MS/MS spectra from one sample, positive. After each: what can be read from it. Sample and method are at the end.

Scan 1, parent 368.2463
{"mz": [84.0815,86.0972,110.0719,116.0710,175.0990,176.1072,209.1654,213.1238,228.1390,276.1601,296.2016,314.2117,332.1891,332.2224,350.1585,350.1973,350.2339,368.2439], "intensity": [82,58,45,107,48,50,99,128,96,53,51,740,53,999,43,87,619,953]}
Small ions: 116.0710 C5H10NO2+, 86.0972 C5H12N+, 84.0815 C5H10N+. No confident formula. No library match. Elutes at 4.1 min.

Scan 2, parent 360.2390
{"mz": [82.0658,84.0814,86.0607,86.0971,88.0763,98.0971,112.0760,116.0710,125.0963,128.0709,130.0865,143.0816,146.0814,156.1020,158.1176,174.0763,174.1123,201.1237,202.1439,217.1351,226.1441,244.1539,268.1906,306.2073,314.1960,324.2169,342.2286,360.2378], "intensity": [145,105,74,201,185,78,69,131,60,650,235,93,164,127,63,999,227,111,73,62,63,67,71,110,255,214,322,812], "annotation": ["C5H8N+","C5H10N+","C4H8NO+","C5H12N+","C4H10NO+","C6H12N+","C6H10NO+","C5H10NO2+","C8H13O+","C6H10NO2+","C6H12NO2+","","C6H12NO3+","C8H14NO2+","C8H16NO2+","C7H12NO4+ (C11H22O2 lost)","C8H16NO3+ (C10H18O3 lost)","","C10H20NO3+ (C8H14O3 lost)","","C12H20NO3+ (C6H14O3 lost)","C12H22NO4+ (C6H12O2 lost)","C15H26NO3+ (C3H8O3 lost)","C18H28NO3+ (3 H2O lost)","C16H28NO5+ (C2H6O lost)","C18H30NO4+ (2 H2O lost)","C18H32NO5+ (H2O lost)","C18H34NO6+ (precursor)"]}
Tentative composition C18H34NO6+. A better scan would help confirm this. Confidence 0.86. Elutes at 3.7 min.

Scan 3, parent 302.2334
{"mz": [75.0560,84.0815,86.0971,112.0760,116.0710,130.0865,132.1022,140.1435,143.1181,171.0916,171.1130,222.2218,224.2011,238.1812,240.2325,256.1913,266.2116,284.2221,302.2324], "intensity": [39,25,268,20,27,21,59,22,443,19,95,112,82,19,43,59,24,244,999], "annotation": ["","C5H10N+","C5H12N+","C6H10NO+ (C10H22O3 lost)","C5H10NO2+ (C11H22O2 lost)","C6H12NO2+ (C10H20O2 lost)","C6H14NO2+ (C10H18O2 lost)","C9H18N+ (C7H14O4 lost)","","","","C15H28N+ (CH4O4 lost)","C14H26NO+ (C2H6O3 lost)","C14H24NO2+ (C2H8O2 lost)","C15H30NO+ (CH2O3 lost)","C14H26NO3+ (C2H6O lost)","C16H28NO2+ (2 H2O lost)","C16H30NO3+ (H2O lost)","C16H32NO4+ (precursor)"]}
C16H32NO4+; most likely C16H31NO4 as [M+H]+. No structure assigned. A better scan would help confirm this. Confidence 0.74. Elutes at 3.7 min.

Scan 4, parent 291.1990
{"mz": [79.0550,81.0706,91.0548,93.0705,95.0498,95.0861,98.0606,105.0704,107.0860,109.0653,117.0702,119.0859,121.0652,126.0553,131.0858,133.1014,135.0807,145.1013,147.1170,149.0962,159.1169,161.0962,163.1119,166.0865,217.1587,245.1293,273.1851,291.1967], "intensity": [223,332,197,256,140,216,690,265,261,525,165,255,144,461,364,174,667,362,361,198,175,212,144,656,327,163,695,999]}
Small ions: 91.0548 C7H7+, 81.0706 C6H9+, 79.0550 C6H7+. Commonly read as 91.0548 (benzyl or tropylium), though other structures fit. No confident formula. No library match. Elutes at 4.3 min.

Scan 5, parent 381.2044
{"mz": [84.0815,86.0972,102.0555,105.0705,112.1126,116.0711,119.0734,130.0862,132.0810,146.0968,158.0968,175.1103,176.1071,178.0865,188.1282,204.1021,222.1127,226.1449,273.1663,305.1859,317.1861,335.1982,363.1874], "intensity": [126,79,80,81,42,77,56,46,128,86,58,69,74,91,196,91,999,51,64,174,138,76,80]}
Small ions: 158.0968 C11H12N+, 146.0968 C10H12N+, 132.0810 C9H10N+, 116.0711 C5H10NO2+, 105.0705 C8H9+, 102.0555 C4H8NO2+, 86.0972 C5H12N+, 84.0815 C5H10N+. No confident formula. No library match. Elutes at 3.7 min.

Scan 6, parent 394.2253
{"mz": [81.0705,84.0815,86.0971,93.0706,95.0860,97.1017,107.0859,109.0654,110.0717,116.0711,120.0812,123.0557,124.0396,125.0964,165.1024,180.1024,189.1128,263.1031,305.1747,312.1960,314.1560,314.2112,323.1879,330.2065,340.1918,358.2015,376.2126,394.2229], "intensity": [27,56,57,24,24,41,20,21,26,46,95,43,337,55,20,41,44,23,29,33,85,21,23,63,82,121,472,999], "annotation": ["C6H9+","C5H10N+","C5H12N+","C7H9+","C7H11+","C7H13+","C8H11+","C7H9O+","","C5H10NO2+","C8H10N+","","C6H6NO2+","C8H13O+","","C10H14NO2+","C9H17O4+","","C18H25O4+ (C3H7NO2 lost)","C20H26NO2+ (CH6O4 lost)","","C20H28NO2+ (CH4O4 lost)","","C20H28NO3+ (CH2O2 + H2O lost)","C21H26NO3+ (3 H2O lost)","C21H28NO4+ (2 H2O lost)","C21H30NO5+ (H2O lost)","C21H32NO6+ (precursor)"]}
Tentative composition C21H32NO6+. Confidence 0.79. Elutes at 4.3 min.

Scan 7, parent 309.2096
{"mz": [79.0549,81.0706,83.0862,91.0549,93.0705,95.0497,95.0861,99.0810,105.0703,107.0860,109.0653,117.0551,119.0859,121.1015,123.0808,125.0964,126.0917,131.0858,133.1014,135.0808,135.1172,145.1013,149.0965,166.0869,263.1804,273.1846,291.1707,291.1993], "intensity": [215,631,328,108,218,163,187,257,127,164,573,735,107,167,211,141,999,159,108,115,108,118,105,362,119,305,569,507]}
Mass differences fit H2O to 291.1993. Small ions: 145.1013 C11H13+, 135.1172 C10H15+, 133.1014 C10H13+, 131.0858 C10H11+, 119.0859 C9H11+, 109.0653 C7H9O+, 107.0860 C8H11+, 105.0703 C8H9+, 99.0810 C6H11O+, 95.0861 C7H11+, 95.0497 C6H7O+, 93.0705 C7H9+, 91.0549 C7H7+, 83.0862 C6H11+, 81.0706 C6H9+, 79.0549 C6H7+. No confident formula. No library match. Elutes at 4.3 min.

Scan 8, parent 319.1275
{"mz": [81.0706,82.0658,84.0815,86.0971,95.0863,107.0861,112.0762,116.0713,119.0857,121.0650,128.0713,130.0871,148.1122,174.0554,174.0915,202.0498,231.1108,232.0949,255.1511,258.1119,273.1237,277.1164,283.1432,284.1555,301.1185,301.1549,301.2200,319.1272], "intensity": [15,13,240,48,21,12,71,22,13,14,15,15,13,15,56,21,225,56,23,23,29,22,23,14,66,52,15,999], "annotation": ["C6H9+","C5H8N+","C5H10N+","C5H12N+","C7H11+","C8H11+","C6H10NO+","C5H10NO2+","C9H11+","C8H9O+ (C6H11N2NaO4 lost)","C6H10NO2+ (C8H10NNaO3 lost)","C6H12NO2+ (C8H8NNaO3 lost)","C10H14N+ (C4H6NNaO5 lost)","C10H8NO2+ (C4H12NNaO3 lost)","C11H12NO+ (C3H8NNaO4 lost)","C11H8NO3+ (C3H12NNaO2 lost)","C11H16N2NaO2+ (C3H4O3 lost)","C11H15NNaO3+ (C3H5NO2 lost)","","C13H17NNaO3+ (CH3NO2 lost)","","C12H18N2NaO4+ (C2H2O lost)","","","","","","C14H20N2NaO5+ (precursor)"]}
Tentative composition C14H20N2NaO5+. Another ion of the same compound would help confirm this. Confidence 0.76. Elutes at 3.8 min.

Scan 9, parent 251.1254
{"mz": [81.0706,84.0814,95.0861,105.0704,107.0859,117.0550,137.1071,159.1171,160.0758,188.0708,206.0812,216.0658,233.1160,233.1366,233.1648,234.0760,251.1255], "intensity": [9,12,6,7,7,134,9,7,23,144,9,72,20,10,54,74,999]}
C12H20NaO4+; most likely C12H20O4 as [M+Na]+. No structure assigned. Elutes at 3.6 min.

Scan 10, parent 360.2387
{"mz": [81.0341,81.0706,82.0659,84.0815,86.0607,86.0971,95.0862,97.0654,100.0762,112.0760,115.0757,116.0710,130.0865,138.0914,156.1021,158.1177,170.0602,174.1126,193.1227,201.1236,211.1329,270.1695,289.1800,306.2063,307.1900,324.2170,342.2278,360.2381], "intensity": [69,55,47,74,81,173,47,83,66,49,47,65,129,72,199,48,254,110,72,272,116,131,67,159,48,308,308,999], "annotation": ["C5H5O+","C6H9+","C5H8N+","C5H10N+","C4H8NO+","C5H12N+","C7H11+","C6H9O+","C5H10NO+","C6H10NO+","C6H11O2+","C5H10NO2+","C6H12NO2+","C8H12NO+","C8H14NO2+","C8H16NO2+","C11H8NO+ (C7H26O5 lost)","C8H16NO3+ (C10H18O3 lost)","C12H17O2+ (C6H17NO4 lost)","","C12H19O3+ (C6H15NO3 lost)","C14H24NO4+ (C4H10O2 lost)","C18H25O3+ (H9NO3 lost)","C18H28NO3+ (3 H2O lost)","C18H27O4+ (2 H2O + NH3 lost)","C18H30NO4+ (2 H2O lost)","C18H32NO5+ (H2O lost)","C18H34NO6+ (precursor)"]}
Tentative composition C18H34NO6+. Confidence 0.80. Elutes at 3.9 min.

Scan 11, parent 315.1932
{"mz": [84.0815,86.0971,112.0762,116.0710,138.0916,140.0708,142.0865,154.0503,156.1021,233.1151,256.0608,269.1886,271.1654,297.1829,297.2292,298.1085,315.1935], "intensity": [85,33,241,29,40,535,31,27,181,27,47,46,426,41,76,31,999], "annotation": ["C5H10N+","C5H12N+","C6H10NO+","C5H10NO2+ (C10H17NO3 lost)","C8H12NO+ (C7H15NO4 lost)","C7H10NO2+ (C8H17NO3 lost)","C7H12NO2+ (C8H15NO3 lost)","C7H8NO3+ (C8H19NO2 lost)","C8H14NO2+ (C7H13NO3 lost)","","","","C13H23N2O4+ (C2H4O lost)","C15H25N2O4+ (H2O lost)","","","C15H27N2O5+ (precursor)"]}
C15H27N2O5+; most likely C15H26N2O5 as [M+H]+. No structure assigned. Confidence 0.75. Elutes at 4.2 min.

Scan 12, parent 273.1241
{"mz": [84.0814,162.0551,168.0809,196.1123,200.1436,210.1281,256.1333,273.1236], "intensity": [693,250,74,77,35,29,217,999], "annotation": ["C5H10N+ (C10H7NO3 lost)","C9H8NO2+ (C6H9NO lost)","C12H10N+ (C3H7NO3 lost)","C14H14N+ (CH3NO3 lost)","","","","C15H17N2O3+ (precursor)"]}
C15H17N2O3+; most likely C15H16N2O3 as [M+H]+. No structure assigned. A better scan would help confirm this. Confidence 0.77. Elutes at 4.3 min.
Chance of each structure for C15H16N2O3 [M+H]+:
N-(2-oxochromen-6-yl)piperidine-2-carboxamide, O=C(Nc1ccc2oc(=O)ccc2c1)C1CCCCN1 (11%)
1-amino-N-(2-oxochromen-6-yl)cyclopentane-1-carboxamide, NC1(C(=O)Nc2ccc3oc(=O)ccc3c2)CCCC1 (3%)
not listed (86%)

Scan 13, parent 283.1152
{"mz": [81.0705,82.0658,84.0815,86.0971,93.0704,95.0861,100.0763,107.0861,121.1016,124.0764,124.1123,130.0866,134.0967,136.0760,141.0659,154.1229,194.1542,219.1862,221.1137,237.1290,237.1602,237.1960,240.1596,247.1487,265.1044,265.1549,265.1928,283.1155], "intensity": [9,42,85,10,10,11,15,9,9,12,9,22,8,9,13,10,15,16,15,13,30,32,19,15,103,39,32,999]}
Mass differences fit H2O to 265.1044. Small ions: 141.0659 C6H9N2O2+, 136.0760 C8H10NO+, 134.0967 C9H12N+, 130.0866 C6H12NO2+, 124.1123 C8H14N+, 107.0861 C8H11+, 100.0763 C5H10NO+, 95.0861 C7H11+, 93.0704 C7H9+, 86.0971 C5H12N+, 82.0658 C5H8N+, 81.0705 C6H9+. Tentative formulas, best first: C10H23N2O3S2+ (56% of fragment height); C10H15N6O4+ (49% of fragment height). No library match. Elutes at 3.7 min.

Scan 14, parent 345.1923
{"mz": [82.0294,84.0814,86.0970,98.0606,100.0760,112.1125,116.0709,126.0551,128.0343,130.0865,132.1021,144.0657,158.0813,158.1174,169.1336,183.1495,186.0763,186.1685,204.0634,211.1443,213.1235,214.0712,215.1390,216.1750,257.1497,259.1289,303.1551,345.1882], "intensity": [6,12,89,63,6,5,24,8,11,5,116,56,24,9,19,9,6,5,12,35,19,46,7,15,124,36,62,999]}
Small ions: 144.0657 C6H10NO3+, 132.1021 C6H14NO2+, 128.0343 C5H6NO3+, 126.0551 C6H8NO2+, 116.0709 C5H10NO2+, 98.0606 C5H8NO+, 86.0970 C5H12N+, 84.0814 C5H10N+. Commonly read as 86.0970 (leucine or isoleucine immonium), though other structures fit. No confident formula. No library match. Elutes at 4.0 min.

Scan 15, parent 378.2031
{"mz": [84.0814,86.0971,88.0763,106.0655,116.0710,120.0811,145.0761,146.0841,147.0918,159.0918,163.0868,175.0867,176.0946,177.1024,184.1334,202.1440,203.0818,232.1543,235.1451,265.0799,316.1653,324.2180,332.1977,334.1761,342.2271,360.1107,360.2374,378.2022], "intensity": [31,38,52,25,64,33,21,22,166,97,85,36,23,129,36,43,462,26,27,20,24,23,31,66,25,30,67,999], "annotation": ["C5H10N+","C5H12N+","C4H10NO+","C7H8N+","C5H10NO2+","C8H10N+","C9H9N2+","","C9H11N2+","C10H11N2+","C9H11N2O+","C10H11N2O+","","C10H13N2O+","C10H18NO2+ (C9H10N2O3 lost)","C10H20NO3+ (C9H8N2O2 lost)","C11H11N2O2+ (C8H17NO3 lost)","C11H22NO4+ (C8H6N2O lost)","C13H19N2O2+ (C6H9NO3 lost)","","C17H22N3O3+ (C2H6O2 lost)","","C18H26N3O3+ (CH2O2 lost)","C17H24N3O4+ (C2H4O lost)","","","","C19H28N3O5+ (precursor)"]}
Tentative composition C19H28N3O5+. Another ion of the same compound would help confirm this. Confidence 0.61. Elutes at 3.8 min.

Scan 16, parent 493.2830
{"mz": [84.0815,86.0972,98.0970,100.0762,112.1125,113.0714,116.0710,119.0495,120.0573,129.1388,155.1181,198.1606,212.1760,214.1916,229.2027,240.1708,251.0704,253.0854,265.0862,269.0807,313.1772,322.1436,348.1614,419.1971,450.2392,464.2550,476.2547,493.2829], "intensity": [66,22,83,52,67,19,33,72,52,53,176,27,44,41,88,28,123,17,261,17,19,41,30,34,45,118,61,999], "annotation": ["C5H10N+","C5H12N+","C6H12N+","C5H10NO+","C7H14N+","C5H9N2O+","C5H10NO2+","C8H7O+","C8H8O+•","C7H17N2+","C8H15N2O+","C10H20N3O+","C11H22N3O+","C11H24N3O+","C11H25N4O+","C12H22N3O2+","C16H11O3+","","C17H13O3+","C16H13O4+","","C20H20NO3+ (C8H17N3O lost)","C22H22NO3+ (C6H15N3O lost)","C25H27N2O4+ (C3H10N2 lost)","C26H32N3O4+ (C2H5N lost)","C27H34N3O4+ (CH3N lost)","C28H34N3O4+ (NH3 lost)","C28H37N4O4+ (precursor)"]}
C28H37N4O4+; most likely C28H36N4O4 as [M+H]+. No structure assigned. Confidence 0.74. Elutes at 3.6 min.
Chance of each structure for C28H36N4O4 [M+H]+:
O=C1C2c3cc(ccc3OC2c2ccc(O)cc2)C2CC(O)=NCCCN1CCCCNCCCN2 (24%)
O=C1CC2NCCCNCCCCN(CCCN1)C(=O)C=Cc1ccc(O)c(c1)Oc1ccc2cc1 (20%)
O=C1CC2NCCCNCCCCN(CCCN1)C(=O)C1c3c(cccc32)OC1c1ccc(O)cc1 (6%)
O=C1CC2NCCCCNCCCN(CCCN1)C(=O)C1c3cc2ccc3OC1c1ccc(O)cc1 (3%)
not listed (47%)

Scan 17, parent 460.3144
{"mz": [81.0705,84.0815,86.0972,87.0448,89.0604,102.0919,110.0717,116.0710,118.0869,120.0811,129.1026,130.0867,131.0705,133.0862,156.0774,177.1127,213.1238,214.1271,221.1385,285.1809,334.1404,367.2327,380.1472,442.1976,442.2880,443.2862], "intensity": [45,227,155,160,999,143,79,181,52,72,63,51,51,808,41,199,219,121,51,41,59,42,68,47,43,71], "annotation": ["C6H9+","","","C4H7O2+","C4H9O2+","","","","","","","","C6H11O3+","C6H13O3+","","C8H17O4+","","","C10H21O5+","","","C17H35O8+ (C3H11NO2 lost)","","","","C20H43O10+ (NH3 lost)"]}
Composition C20H46NO10+; not identified further. Class: Organooxygen compounds. A better scan would help confirm this. Confidence 0.95. Elutes at 4.2 min.

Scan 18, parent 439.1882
{"mz": [84.0815,86.0971,116.0710,120.0810,132.0663,201.0547,209.1515,211.1442,213.1237,220.1448,256.0607,263.0710,265.0860,276.2066,291.0655,296.1029,297.1123,298.1077,304.2022,309.1119,322.2127,323.0917,394.1654,422.1602,439.1870], "intensity": [160,113,107,44,44,689,43,51,71,74,399,42,83,52,209,57,61,152,467,46,141,999,90,734,759], "annotation": ["C5H10N+","C5H12N+","C5H10NO2+","C8H10N+","C5H10NO3+","C12H9O3+","","C11H19N2O2+","C10H17N2O3+","","C14H10NO4+ (C10H17NO2 lost)","C17H11O3+ (C7H16N2O3 lost)","C17H13O3+ (C7H14N2O3 lost)","","C18H11O4+ (C6H16N2O2 lost)","","C18H17O4+ (C6H10N2O2 lost)","C17H16NO4+ (C7H11NO2 lost)","","C19H17O4+ (C5H10N2O2 lost)","","C19H15O5+ (C5H12N2O lost)","C23H24NO5+ (CH3NO lost)","C24H24NO6+ (NH3 lost)","C24H27N2O6+ (precursor)"]}
Composition C24H27N2O6+; not identified further. A better scan would help confirm this. Confidence 0.94. Elutes at 4.1 min.

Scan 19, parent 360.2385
{"mz": [81.0342,81.0705,86.0607,86.0971,97.0653,98.0606,100.0762,115.0758,116.0710,127.0757,139.0756,156.1021,172.1332,174.1127,185.1173,193.1225,196.1333,211.1329,250.1438,270.1702,288.1788,289.1799,306.2077,307.1906,324.2182,342.1901,342.2279,360.2391], "intensity": [188,64,82,255,159,114,101,87,77,67,78,337,68,999,64,109,73,281,74,267,147,97,103,77,223,72,355,972], "annotation": ["C5H5O+","C6H9+","C4H8NO+","C5H12N+","C6H9O+","C5H8NO+","C5H10NO+","C6H11O2+","C5H10NO2+","C7H11O2+","C8H11O2+","C8H14NO2+","C9H18NO2+ (C9H16O4 lost)","C8H16NO3+ (C10H18O3 lost)","C10H17O3+ (C8H17NO3 lost)","C12H17O2+ (C6H17NO4 lost)","C11H18NO2+ (C7H16O4 lost)","C12H19O3+ (C6H15NO3 lost)","","C14H24NO4+ (C4H10O2 lost)","","C18H25O3+ (H9NO3 lost)","C18H28NO3+ (3 H2O lost)","C18H27O4+ (2 H2O + NH3 lost)","C18H30NO4+ (2 H2O lost)","","C18H32NO5+ (H2O lost)","C18H34NO6+ (precursor)"]}
Tentative composition C18H34NO6+. A better scan would help confirm this. Confidence 0.76. Elutes at 4.0 min.

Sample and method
Organism or sample type: Mus musculus
MS platform: Q Exactive
Preparation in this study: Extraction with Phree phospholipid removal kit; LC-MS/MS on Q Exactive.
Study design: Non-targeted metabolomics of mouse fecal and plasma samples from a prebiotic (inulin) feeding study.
Treatment: inulin prebiotic
Extract: Phree phospholipid removal kit
Material: feces
Data set: Plasma and Fecal Samples
